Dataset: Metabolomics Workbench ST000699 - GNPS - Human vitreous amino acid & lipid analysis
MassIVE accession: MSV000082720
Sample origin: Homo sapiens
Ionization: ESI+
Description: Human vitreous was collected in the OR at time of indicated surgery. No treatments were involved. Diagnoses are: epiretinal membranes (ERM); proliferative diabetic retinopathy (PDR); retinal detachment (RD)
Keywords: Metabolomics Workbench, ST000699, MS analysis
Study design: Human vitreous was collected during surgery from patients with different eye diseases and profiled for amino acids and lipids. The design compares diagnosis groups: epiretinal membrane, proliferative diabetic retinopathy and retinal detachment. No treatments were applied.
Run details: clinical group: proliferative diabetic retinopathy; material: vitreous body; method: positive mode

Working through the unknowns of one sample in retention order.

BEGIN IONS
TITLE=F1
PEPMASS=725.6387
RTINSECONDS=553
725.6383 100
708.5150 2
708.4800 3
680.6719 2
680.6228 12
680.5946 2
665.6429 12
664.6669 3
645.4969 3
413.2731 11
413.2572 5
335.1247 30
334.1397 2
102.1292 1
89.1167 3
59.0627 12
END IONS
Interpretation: Ion formula C43H85N2O6+; adduct and structure open. Another ion of the same compound would help confirm this.

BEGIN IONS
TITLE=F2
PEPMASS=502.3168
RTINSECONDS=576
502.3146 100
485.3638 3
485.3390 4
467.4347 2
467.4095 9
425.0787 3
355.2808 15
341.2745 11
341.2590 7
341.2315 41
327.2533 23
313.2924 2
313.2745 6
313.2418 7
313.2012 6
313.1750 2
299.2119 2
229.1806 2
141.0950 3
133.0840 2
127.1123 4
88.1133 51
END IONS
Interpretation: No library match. No confident formula. Fragments with one fitting formula: 127.1123 C8H15O+, 88.1133 C5H14N+.

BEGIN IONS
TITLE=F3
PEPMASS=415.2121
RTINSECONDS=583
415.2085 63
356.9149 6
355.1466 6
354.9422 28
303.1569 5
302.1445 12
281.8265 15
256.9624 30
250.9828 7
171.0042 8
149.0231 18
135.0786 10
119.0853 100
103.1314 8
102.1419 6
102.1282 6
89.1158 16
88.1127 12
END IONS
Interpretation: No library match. No confident formula. Fragments with one fitting formula: 119.0853 C9H11+, 102.1282 C6H16N+, 88.1127 C5H14N+.

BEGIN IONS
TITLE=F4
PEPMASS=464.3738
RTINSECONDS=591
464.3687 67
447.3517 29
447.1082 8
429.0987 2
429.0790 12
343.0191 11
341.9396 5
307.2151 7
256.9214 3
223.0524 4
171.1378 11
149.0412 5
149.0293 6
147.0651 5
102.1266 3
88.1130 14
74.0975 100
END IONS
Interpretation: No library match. Formula candidates: C28H50NO4+ (score 0.40, explains 40%). Fragments with one fitting formula: 88.1130 C5H14N+, 74.0975 C4H12N+.

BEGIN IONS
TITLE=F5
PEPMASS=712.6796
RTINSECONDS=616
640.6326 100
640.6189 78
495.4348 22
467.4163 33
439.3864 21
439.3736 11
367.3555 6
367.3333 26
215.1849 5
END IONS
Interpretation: Best ion formula, uncertain: C44H90NO5+.
Annotated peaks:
- m/z 367.3555 C24H47O2+
- m/z 640.6189 C44H80O2+•

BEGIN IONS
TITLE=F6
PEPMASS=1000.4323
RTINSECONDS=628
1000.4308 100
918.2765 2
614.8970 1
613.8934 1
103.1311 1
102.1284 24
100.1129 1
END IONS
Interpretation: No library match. No confident formula. Fragments with one fitting formula: 102.1284 C6H16N+, 100.1129 C6H14N+.

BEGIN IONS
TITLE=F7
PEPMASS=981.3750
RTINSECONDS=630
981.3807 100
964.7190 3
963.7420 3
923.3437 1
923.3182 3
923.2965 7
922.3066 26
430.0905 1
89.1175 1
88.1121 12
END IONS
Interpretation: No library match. No confident formula. Precursor loses C3H9N to 922.3066. Fragments with one fitting formula: 88.1121 C5H14N+.

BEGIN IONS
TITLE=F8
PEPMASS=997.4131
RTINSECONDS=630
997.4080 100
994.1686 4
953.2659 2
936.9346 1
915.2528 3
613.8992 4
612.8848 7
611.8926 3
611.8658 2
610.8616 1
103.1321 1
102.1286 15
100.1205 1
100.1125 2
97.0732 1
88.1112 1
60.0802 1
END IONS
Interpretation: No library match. No confident formula. Fragments with one fitting formula: 102.1286 C6H16N+, 100.1125 C6H14N+.

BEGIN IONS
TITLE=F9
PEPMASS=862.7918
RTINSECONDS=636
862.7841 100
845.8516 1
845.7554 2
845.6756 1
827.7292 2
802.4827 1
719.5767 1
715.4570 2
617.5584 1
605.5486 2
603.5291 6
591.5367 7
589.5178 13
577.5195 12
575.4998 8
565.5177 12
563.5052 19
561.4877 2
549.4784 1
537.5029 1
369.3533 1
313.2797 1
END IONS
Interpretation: Best ion formula, uncertain: C54H104NO6+.
Annotated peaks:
- m/z 369.3533 C27H45+
- m/z 561.4877 C36H65O4+
- m/z 563.5052 C36H67O4+
- m/z 565.5177 C36H69O4+
- m/z 575.4998 C37H67O4+
- m/z 577.5195 C37H69O4+
- m/z 589.5178 C38H69O4+
- m/z 591.5367 C38H71O4+
- m/z 605.5486 C39H73O4+
- m/z 845.7554 C54H101O6+
- m/z 862.7841 C54H104NO6+ precursor

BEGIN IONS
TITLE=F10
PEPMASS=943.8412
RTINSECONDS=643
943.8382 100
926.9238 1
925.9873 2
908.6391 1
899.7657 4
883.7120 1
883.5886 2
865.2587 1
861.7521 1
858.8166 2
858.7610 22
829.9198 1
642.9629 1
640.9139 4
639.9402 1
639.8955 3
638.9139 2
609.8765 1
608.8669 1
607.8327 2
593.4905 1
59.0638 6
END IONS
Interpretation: Best ion formula, uncertain: C59H111N2O6+. Another ion of the same compound would help confirm this.
Annotated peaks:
- m/z 593.4905 C35H65N2O5+
- m/z 858.7610 C54H100NO6+
- m/z 943.8382 C59H111N2O6+ precursor

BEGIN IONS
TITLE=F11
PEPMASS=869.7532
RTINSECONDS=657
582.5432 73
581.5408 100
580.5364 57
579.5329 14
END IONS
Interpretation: Best ion formula, uncertain: C54H102NaO6+. Another ion of the same compound would help confirm this.

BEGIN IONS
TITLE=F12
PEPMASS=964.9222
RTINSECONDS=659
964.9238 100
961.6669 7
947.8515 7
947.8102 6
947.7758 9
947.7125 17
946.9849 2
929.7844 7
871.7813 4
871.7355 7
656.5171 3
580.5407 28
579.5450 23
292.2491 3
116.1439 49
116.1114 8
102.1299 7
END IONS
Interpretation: Best ion formula, uncertain: C61H122NO6+. This scan alone may not settle the call.

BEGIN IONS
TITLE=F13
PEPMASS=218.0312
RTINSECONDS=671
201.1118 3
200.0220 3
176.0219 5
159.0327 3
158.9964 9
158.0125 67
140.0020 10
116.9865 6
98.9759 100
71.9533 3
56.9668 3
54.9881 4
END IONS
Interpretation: Reads as calcium adduct ion (CaC6H12NO5+).

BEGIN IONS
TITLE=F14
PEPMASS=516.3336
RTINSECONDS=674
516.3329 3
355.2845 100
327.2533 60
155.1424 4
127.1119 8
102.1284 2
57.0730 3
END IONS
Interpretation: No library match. Formula candidates: C27H50NO6S+ (score 0.25, explains 94%); C30H46NO6+ (score 0.13, explains 94%).

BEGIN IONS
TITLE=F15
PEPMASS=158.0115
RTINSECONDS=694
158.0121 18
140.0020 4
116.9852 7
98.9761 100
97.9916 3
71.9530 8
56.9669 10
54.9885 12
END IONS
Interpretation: Reads as inorganic or metal-containing ion.

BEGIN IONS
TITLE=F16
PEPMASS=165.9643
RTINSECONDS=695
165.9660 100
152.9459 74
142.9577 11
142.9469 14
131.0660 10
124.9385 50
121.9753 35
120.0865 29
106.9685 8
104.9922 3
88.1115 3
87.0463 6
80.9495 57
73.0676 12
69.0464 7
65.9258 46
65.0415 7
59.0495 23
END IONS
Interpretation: Reads as inorganic or metal-containing ion.

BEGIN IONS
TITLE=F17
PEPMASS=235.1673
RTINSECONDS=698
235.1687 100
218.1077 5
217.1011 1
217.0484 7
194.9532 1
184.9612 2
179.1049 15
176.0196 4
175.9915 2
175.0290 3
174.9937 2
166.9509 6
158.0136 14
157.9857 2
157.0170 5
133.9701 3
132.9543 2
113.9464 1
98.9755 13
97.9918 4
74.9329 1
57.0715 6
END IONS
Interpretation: Best ion formula, uncertain: C15H23O2+. The call may need more than this one scan.

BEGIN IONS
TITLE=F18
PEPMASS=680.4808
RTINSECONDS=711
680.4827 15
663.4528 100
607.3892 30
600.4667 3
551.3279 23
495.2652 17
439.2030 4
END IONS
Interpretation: Likely Tris(2,4-di-tert-butylphenyl)phosphate, CC(C)(C)c1ccc(OP(=O)(Oc2ccc(C(C)(C)C)cc2C(C)(C)C)Oc2ccc(C(C)(C)C)cc2C(C)(C)C)c(C(C)(C)C)c1 or a close isomer (C42H63O4P, [M+NH4]+). Class: Organic phosphoric acids and derivatives.
Chance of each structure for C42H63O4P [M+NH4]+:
- 0.36 Tris(2,4-di-tert-butylphenyl)phosphate, CC(C)(C)c1ccc(OP(=O)(Oc2ccc(C(C)(C)C)cc2C(C)(C)C)Oc2ccc(C(C)(C)C)cc2C(C)(C)C)c(C(C)(C)C)c1
- 0.04 tris(3,5-ditert-butylphenyl) phosphate, CC(C)(C)c1cc(OP(=O)(Oc2cc(C(C)(C)C)cc(C(C)(C)C)c2)Oc2cc(C(C)(C)C)cc(C(C)(C)C)c2)cc(C(C)(C)C)c1
- 0.60 not listed
Annotated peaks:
- m/z 439.2030 C26H32O4P+
- m/z 495.2652 C30H40O4P+
- m/z 551.3279 C34H48O4P+
- m/z 607.3892 C38H56O4P+
- m/z 663.4528 C42H64O4P+
- m/z 680.4827 C42H67NO4P+ precursor

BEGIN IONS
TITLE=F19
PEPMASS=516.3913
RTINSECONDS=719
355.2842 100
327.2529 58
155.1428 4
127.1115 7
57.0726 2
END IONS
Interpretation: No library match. Formula candidates: C28H54NO7+ (score 0.28, explains 94%).

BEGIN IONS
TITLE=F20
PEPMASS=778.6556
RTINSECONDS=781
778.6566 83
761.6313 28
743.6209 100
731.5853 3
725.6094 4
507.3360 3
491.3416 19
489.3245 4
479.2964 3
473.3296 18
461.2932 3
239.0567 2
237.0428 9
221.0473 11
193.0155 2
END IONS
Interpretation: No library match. No confident formula. Precursor loses NH3 to 761.6313, H2O + NH3 to 743.6209.

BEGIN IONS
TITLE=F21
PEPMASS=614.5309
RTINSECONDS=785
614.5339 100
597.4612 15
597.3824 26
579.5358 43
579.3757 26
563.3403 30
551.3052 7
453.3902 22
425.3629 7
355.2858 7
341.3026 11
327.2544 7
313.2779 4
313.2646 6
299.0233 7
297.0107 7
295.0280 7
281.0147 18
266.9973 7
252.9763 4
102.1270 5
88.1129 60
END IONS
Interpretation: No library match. No confident formula. Fragments with one fitting formula: 102.1270 C6H16N+, 88.1129 C5H14N+.

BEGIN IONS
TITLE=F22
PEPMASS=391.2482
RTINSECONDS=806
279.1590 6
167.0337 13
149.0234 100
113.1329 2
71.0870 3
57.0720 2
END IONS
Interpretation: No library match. Formula candidates: C23H35O5+ (score 0.66, explains 86%). Top candidate: [M+H]+ of C23H34O5. Assuming C23H35O5+: fragments: 279.1590 C16H23O4+, 167.0337 C8H7O4+, 149.0234 C8H5O3+.
